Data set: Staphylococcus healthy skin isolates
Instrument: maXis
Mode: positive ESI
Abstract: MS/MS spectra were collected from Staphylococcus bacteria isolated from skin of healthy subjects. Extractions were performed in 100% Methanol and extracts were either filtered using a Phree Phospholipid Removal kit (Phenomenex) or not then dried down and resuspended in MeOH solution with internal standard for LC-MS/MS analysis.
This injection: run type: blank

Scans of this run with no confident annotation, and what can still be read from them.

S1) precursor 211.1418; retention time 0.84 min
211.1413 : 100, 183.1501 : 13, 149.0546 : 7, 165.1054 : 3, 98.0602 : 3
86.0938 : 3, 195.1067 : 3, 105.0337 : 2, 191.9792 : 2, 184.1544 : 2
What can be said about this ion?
Tentative composition C11H19N2O2+. This scan alone may not settle the call.

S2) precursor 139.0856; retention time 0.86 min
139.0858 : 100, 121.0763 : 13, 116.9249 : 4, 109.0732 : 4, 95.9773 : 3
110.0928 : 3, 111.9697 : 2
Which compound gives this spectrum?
Likely formula C7H10N2O ([M+H]+, ion C7H11N2O+).

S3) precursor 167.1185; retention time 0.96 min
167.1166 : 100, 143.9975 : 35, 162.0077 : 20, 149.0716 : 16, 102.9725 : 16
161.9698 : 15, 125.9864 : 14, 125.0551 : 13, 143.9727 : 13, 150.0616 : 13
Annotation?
Tentative composition C9H15N2O+. This scan alone may not settle the call.

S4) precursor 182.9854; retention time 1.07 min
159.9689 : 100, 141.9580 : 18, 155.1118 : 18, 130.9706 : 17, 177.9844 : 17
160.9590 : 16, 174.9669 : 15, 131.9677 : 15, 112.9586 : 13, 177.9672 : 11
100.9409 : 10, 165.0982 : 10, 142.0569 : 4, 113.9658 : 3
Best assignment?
Reads as inorganic or metal-containing ion.

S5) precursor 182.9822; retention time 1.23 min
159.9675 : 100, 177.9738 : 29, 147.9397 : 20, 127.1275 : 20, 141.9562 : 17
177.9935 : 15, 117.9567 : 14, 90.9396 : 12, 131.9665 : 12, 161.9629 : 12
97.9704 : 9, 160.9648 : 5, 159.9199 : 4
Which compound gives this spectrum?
Reads as inorganic or metal-containing ion.

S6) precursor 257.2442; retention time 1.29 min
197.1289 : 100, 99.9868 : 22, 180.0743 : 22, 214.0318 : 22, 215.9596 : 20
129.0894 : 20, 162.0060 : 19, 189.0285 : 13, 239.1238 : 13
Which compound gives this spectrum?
Tentative composition C16H33O2+. This scan alone may not settle the call. Much of the strong signal is not assigned to this ion.

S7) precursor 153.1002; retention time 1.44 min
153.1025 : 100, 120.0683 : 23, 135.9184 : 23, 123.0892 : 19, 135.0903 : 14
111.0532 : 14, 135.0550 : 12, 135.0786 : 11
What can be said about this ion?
Tentative composition C8H13N2O+. This scan alone may not settle the call.

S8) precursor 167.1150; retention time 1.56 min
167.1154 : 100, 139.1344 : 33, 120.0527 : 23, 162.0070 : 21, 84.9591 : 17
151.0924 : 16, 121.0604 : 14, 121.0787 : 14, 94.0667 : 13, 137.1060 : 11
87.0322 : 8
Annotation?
Precursor loses CH2O to 137.1060.
